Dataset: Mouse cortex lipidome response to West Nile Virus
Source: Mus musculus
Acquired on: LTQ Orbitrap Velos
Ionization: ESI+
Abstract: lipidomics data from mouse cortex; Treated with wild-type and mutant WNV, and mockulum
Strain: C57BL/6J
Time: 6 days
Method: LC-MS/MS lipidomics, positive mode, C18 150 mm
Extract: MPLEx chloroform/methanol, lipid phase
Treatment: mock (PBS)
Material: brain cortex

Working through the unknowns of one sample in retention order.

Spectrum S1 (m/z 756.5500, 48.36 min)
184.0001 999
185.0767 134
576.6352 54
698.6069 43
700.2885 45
Probably PC 34:3, C42H78NO8P, as [M+H]+. A better scan would help confirm this.

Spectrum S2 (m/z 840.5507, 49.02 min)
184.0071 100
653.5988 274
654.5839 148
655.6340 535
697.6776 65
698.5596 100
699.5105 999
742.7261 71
Ion formula C49H79NO8P+; adduct and structure open. Likely class: Glycerophospholipids. A better scan would help confirm this.

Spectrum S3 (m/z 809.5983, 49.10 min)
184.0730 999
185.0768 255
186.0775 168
Tentatively the lipid PC 34:1;O2 (C42H82NO10P, [M+NH4]+).

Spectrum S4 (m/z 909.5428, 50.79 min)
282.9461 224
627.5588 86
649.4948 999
Tentatively the lipid PI 38:4 (C47H83O13P, [M+Na]+).

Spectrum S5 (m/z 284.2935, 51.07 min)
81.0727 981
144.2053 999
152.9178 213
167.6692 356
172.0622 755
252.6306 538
Ion formula C18H38NO+; adduct and structure open.

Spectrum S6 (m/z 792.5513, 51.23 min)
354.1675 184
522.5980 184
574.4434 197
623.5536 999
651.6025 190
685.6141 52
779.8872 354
Tentative composition C45H79NO8P+.

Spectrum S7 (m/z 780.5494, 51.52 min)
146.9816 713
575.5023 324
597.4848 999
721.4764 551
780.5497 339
Peaks explained: 721.4764 C39H71NaO8P+, 146.9816 C2H5NaO4P+. Ion C42H80NNaO8P+, likely [M+Na]+ of C42H80NO8P; structure open. Likely class: Glycerophospholipids.

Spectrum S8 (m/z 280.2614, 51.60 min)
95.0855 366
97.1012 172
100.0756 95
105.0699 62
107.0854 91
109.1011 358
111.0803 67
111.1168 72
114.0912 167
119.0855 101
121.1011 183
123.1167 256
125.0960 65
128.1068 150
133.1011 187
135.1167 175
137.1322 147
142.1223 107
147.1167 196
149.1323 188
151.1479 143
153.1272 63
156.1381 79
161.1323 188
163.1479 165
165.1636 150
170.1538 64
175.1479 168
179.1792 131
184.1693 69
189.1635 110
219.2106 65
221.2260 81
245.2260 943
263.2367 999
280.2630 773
Assigned ions: 263.2367 C18H31O+, 245.2260 C18H29+, 147.1167 C11H15+, 123.1167 C9H15+, 109.1011 C8H13+, 95.0855 C7H11+. Ion C18H34NO+, likely [M+H]+ of C18H33NO; structure open. Likely class: Fatty Acyls.

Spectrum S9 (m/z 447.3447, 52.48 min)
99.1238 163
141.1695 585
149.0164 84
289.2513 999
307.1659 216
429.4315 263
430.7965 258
Ion formula C28H47O4+; adduct and structure open. Much of the strong signal is not assigned to this ion.

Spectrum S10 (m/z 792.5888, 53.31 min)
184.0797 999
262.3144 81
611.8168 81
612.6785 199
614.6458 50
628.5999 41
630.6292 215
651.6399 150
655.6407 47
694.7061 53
Tentative composition C46H83NO7P+. A better scan would help confirm this. Much of the strong signal is not assigned to this ion.

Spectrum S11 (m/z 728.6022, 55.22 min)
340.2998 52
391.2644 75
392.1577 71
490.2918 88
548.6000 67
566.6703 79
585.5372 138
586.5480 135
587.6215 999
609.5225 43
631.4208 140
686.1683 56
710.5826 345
Tentative composition C42H82NO8+. A better scan would help confirm this.

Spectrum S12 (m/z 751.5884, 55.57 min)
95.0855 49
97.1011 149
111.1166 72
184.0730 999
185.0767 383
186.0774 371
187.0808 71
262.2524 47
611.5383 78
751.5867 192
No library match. No confident formula. Low-mass fragments fit 111.1166 C8H15+, 97.1011 C7H13+.

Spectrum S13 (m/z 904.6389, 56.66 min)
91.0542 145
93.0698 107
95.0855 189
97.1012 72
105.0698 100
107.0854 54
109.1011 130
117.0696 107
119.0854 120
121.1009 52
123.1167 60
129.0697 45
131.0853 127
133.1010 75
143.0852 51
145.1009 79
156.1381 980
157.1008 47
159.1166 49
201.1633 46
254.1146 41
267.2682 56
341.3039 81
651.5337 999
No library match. No confident formula. Low-mass fragments fit 156.1381 C9H18NO+, 95.0855 C7H11+, 91.0542 C7H7+.

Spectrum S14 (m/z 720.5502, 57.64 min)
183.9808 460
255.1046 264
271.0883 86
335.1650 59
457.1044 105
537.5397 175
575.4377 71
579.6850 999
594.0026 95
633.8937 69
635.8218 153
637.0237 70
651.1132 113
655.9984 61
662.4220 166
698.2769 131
Tentative composition C39H79NO8P+.

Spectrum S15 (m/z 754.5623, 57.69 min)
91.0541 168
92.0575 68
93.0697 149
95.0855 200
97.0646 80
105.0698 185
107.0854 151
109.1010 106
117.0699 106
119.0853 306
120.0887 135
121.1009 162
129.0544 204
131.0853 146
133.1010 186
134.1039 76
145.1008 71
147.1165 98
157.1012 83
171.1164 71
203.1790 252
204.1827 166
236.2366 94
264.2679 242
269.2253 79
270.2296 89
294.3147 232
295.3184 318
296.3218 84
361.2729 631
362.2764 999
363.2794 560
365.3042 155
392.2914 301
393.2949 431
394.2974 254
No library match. No confident formula. Low-mass fragments fit 129.0544 C6H9O3+, 119.0853 C9H11+, 95.0855 C7H11+.
